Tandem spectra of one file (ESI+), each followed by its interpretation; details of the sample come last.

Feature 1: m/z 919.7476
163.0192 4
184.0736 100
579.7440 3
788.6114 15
Probably PS O-45:1, C51H100NO9P, as [M+NH4]+.
Annotated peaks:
184.0736: C5H15NO4P+

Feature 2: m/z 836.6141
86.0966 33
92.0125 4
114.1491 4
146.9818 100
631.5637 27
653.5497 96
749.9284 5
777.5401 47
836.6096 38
Probably PC 38:2, C46H88NO8P, as [M+Na]+. This ion alone may not settle the call.
Annotated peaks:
86.0966: C5H12N+
146.9818: C2H5NaO4P+
631.5637: C39H76NaO4+
777.5401: C43H79NaO8P+ (loss of C3H9N)
836.6096: C46H88NNaO8P+ (precursor)

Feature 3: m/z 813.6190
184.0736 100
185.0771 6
Probably PC 38:3, C46H86NO8P, as [M+H]+. What was isolated is the M+1 isotope of that ion.

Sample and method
Organism: Homo sapiens
Acquired on: Thermo Q Exactive Orbitrap
Preparation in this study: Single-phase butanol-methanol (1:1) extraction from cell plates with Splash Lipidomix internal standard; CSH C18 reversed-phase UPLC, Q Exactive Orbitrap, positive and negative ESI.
Sample: strain: LNCaP AI; material: LNCaP AI cells; extract: butanol-methanol (1:1); method: positive polarity, reversed-phase C18; chromatography: Reversed phase; Acquity CSH C18 (100 x 2.1mm, 1.7um)
Study: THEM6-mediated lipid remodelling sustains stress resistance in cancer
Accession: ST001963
